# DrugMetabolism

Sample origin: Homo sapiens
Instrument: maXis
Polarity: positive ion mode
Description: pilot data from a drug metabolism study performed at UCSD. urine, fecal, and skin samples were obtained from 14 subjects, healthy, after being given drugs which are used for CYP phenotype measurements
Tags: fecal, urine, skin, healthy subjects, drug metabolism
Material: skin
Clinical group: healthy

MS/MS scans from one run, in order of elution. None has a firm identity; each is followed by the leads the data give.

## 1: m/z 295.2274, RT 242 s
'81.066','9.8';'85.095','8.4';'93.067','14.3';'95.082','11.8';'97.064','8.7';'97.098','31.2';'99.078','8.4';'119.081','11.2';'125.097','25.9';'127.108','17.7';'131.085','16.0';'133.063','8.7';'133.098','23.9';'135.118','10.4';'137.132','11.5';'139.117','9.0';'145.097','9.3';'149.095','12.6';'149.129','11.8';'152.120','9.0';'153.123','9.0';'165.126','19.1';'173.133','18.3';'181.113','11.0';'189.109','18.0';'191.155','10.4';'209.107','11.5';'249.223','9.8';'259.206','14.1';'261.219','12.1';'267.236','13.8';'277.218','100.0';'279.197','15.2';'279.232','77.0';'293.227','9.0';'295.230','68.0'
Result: Mass differences fit H2O to 277.218, 2 H2O to 259.206.

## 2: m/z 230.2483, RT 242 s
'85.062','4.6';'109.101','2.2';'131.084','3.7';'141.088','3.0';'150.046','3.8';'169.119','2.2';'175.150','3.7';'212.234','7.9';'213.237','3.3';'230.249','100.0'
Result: Best ion formula, uncertain: C14H32NO+.

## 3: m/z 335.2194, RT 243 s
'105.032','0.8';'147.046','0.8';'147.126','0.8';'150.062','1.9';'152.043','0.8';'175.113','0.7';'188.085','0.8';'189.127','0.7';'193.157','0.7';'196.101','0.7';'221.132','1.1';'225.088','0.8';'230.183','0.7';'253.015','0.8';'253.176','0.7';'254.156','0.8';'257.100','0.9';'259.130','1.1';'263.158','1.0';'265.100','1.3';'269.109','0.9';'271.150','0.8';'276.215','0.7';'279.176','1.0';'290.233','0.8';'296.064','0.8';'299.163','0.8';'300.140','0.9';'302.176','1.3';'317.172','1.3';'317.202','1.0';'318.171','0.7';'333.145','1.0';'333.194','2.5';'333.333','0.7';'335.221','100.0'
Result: Best ion formula, uncertain: C18H32NaO4+. This scan alone may not settle the call.

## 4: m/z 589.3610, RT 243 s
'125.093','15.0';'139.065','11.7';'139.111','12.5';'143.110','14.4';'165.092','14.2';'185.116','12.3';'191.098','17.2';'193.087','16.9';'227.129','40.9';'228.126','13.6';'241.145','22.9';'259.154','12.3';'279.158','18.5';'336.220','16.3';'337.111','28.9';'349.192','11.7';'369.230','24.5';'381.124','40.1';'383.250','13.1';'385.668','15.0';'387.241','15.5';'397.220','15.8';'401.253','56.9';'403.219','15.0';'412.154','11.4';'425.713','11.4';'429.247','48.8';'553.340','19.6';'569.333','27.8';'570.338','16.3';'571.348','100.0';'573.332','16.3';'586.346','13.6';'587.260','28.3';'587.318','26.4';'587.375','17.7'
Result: Mass differences fit H2O to 571.348, 2 H2O to 553.340.

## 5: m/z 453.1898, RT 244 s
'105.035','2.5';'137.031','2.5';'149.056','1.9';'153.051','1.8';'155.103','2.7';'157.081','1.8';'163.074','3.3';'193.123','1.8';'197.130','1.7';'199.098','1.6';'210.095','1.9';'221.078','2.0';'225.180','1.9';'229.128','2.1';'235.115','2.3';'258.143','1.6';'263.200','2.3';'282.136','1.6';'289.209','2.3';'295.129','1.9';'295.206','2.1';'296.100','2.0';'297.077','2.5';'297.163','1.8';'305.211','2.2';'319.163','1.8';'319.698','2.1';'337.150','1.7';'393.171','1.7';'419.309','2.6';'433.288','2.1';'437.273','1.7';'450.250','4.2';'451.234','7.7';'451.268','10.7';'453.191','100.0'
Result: Best ion formula, uncertain: C24H30NaO7+. This ion alone may not settle the call.

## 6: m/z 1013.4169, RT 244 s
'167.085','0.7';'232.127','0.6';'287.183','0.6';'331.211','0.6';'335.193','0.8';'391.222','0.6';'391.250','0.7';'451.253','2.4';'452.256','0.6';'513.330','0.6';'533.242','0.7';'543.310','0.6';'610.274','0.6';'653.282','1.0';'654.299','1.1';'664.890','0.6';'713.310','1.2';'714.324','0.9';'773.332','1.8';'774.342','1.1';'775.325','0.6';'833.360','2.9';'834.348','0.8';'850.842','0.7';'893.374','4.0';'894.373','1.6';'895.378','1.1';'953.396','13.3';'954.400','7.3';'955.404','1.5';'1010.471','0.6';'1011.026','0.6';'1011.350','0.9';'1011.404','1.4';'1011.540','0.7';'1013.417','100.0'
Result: Best ion formula, uncertain: C46H70NaO23+. This scan alone may not settle the call. Confidence 0.72.
Peaks:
1013.417 C46H70NaO23+ precursor
391.250 C23H35O5+
331.211 C17H31O6+
167.085 C13H11+

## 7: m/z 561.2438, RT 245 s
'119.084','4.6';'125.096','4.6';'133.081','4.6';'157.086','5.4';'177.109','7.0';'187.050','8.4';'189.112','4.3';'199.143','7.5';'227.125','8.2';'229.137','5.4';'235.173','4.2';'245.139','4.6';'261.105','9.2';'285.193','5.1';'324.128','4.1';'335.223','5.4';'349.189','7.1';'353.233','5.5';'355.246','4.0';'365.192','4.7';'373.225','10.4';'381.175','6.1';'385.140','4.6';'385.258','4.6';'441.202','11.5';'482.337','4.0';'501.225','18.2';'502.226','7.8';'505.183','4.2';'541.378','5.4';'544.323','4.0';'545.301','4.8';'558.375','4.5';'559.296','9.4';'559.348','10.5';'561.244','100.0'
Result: Mass differences fit C4H8 to 505.183, C2H4O2 to 501.225, C6H12O6 to 381.175.

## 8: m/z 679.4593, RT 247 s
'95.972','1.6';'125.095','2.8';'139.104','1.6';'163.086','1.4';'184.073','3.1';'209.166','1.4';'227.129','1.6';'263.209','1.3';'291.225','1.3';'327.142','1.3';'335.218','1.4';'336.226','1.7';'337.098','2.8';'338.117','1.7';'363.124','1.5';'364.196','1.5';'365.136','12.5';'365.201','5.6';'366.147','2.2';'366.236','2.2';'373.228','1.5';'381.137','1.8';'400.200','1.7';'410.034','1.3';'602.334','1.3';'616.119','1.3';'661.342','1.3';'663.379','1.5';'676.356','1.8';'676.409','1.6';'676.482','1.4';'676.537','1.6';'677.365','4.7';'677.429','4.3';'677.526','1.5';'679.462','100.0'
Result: Best ion formula, uncertain: C33H68NaO12+. This ion alone may not settle the call.

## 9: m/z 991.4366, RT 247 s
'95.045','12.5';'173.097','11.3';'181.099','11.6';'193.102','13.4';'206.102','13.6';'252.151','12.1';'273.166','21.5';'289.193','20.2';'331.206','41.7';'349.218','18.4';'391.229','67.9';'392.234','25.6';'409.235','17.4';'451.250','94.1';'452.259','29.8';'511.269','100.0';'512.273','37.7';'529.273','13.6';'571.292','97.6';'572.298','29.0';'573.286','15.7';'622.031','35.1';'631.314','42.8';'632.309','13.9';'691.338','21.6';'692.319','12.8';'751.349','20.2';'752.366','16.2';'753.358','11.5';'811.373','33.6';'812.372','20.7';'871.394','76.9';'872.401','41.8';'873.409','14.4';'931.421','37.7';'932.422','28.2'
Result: Best ion formula, uncertain: C46H71O23+. This ion alone may not settle the call. Confidence 0.68.
Peaks:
931.421 C44H67O21+ (C2H4O2 lost)
873.409 C42H65O19+ (C4H6O4 lost)
871.394 C42H63O19+ (C4H8O4 lost)
811.373 C40H59O17+ (C6H12O6 lost)
753.358 C34H57O18+
691.338 C29H55O18+
573.286 C28H45O12+
409.235 C26H33O4+
331.206 C24H27O+
289.193 C22H25+
273.166 C14H25O5+
193.102 C15H13+
181.099 C14H13+

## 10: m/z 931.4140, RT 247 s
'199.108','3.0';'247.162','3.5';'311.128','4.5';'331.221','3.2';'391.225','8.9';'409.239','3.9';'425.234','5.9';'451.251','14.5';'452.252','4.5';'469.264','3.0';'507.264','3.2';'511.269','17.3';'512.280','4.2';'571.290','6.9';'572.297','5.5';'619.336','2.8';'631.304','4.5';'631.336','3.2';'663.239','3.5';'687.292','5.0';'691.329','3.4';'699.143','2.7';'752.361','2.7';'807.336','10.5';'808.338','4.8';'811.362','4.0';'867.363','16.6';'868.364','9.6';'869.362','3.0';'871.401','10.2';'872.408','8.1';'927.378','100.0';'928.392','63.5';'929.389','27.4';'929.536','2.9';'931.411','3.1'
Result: Best ion formula, uncertain: C44H67O21+. This ion alone may not settle the call. Some main peaks are unassigned, so the spectrum may be mixed.

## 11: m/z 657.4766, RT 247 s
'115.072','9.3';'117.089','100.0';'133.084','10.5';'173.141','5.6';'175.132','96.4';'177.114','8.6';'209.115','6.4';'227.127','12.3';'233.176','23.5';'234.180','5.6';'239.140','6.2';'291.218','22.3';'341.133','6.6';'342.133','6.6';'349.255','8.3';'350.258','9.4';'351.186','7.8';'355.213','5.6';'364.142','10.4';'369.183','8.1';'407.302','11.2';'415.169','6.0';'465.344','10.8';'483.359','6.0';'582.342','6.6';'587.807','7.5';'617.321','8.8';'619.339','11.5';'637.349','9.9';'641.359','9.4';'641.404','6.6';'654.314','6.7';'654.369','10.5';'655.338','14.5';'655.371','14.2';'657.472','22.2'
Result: Likely PPG (11), CC(O)COC(C)COC(C)COC(C)COC(C)COC(C)COC(C)COC(C)COC(C)COC(C)COC(C)CO (C33H68O12, [M+H]+). Confidence 0.85.
Possible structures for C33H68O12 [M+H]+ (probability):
PPG (11), CC(O)COC(C)COC(C)COC(C)COC(C)COC(C)COC(C)COC(C)COC(C)COC(C)COC(C)CO 0.85
something else 0.15
Peaks:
657.472 C33H69O12+ precursor
465.344 C24H49O8+ (C9H20O4 lost)
407.302 C21H43O7+
355.213 C19H31O6+
349.255 C18H37O6+
291.218 C15H31O5+
239.140 C17H19O+
227.127 C12H19O4+
209.115 C12H17O3+
175.132 C9H19O3+
133.084 C6H13O3+
117.089 C6H13O2+

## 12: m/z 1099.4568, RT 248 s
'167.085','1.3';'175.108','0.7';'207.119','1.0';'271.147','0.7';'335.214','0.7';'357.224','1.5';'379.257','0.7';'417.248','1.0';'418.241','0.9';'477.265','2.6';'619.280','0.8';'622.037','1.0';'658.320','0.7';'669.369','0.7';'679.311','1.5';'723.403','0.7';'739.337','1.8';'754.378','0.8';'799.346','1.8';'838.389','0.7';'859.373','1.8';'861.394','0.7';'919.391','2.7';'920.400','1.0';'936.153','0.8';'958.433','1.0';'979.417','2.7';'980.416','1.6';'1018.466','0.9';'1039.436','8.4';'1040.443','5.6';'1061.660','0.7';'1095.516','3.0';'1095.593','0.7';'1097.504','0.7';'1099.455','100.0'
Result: Mass differences fit C2H4O2 to 1039.436, C2H8NO4P to 958.433, C6H12O6 to 919.391.

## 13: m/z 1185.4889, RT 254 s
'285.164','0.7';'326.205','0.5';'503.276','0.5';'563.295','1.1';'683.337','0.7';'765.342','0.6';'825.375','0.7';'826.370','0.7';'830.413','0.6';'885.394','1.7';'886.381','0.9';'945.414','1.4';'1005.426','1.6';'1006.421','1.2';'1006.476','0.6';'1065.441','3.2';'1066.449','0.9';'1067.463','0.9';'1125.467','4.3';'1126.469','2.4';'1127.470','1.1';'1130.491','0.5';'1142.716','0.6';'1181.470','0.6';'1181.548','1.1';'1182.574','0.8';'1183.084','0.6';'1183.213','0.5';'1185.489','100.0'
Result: Mass differences fit C2H4O2 to 1125.467, C6H12O6 to 1005.426.

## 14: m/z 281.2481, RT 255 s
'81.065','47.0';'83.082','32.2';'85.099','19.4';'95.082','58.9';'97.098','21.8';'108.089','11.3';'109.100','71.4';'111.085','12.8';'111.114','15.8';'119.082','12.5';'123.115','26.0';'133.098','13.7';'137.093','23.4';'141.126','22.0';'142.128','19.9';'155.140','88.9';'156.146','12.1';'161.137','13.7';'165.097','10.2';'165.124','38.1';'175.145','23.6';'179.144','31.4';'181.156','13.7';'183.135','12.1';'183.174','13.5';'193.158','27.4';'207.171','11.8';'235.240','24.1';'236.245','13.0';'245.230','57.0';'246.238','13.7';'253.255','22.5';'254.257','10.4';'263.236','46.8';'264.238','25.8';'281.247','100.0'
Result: The ion is C18H33O2+. This scan alone may not settle the call. Some main peaks are unassigned, so the spectrum may be mixed.

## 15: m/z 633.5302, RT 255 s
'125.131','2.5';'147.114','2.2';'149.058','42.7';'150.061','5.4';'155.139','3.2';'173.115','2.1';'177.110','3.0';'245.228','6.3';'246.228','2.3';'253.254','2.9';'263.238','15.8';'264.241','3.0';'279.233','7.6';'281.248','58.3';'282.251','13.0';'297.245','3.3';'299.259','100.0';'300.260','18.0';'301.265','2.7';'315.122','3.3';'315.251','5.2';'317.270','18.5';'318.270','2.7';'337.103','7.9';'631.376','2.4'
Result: The ion is C36H73O8+. This scan alone may not settle the call. Confidence 0.96.
Peaks:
317.270 C18H37O4+
315.251 C18H35O4+
299.259 C18H35O3+
281.248 C18H33O2+
279.233 C18H31O2+
263.238 C18H31O+
149.058 C9H9O2+

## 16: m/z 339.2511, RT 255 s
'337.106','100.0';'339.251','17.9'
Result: Best ion formula, uncertain: C18H36NaO4+. Some main peaks are unassigned, so the spectrum may be mixed.
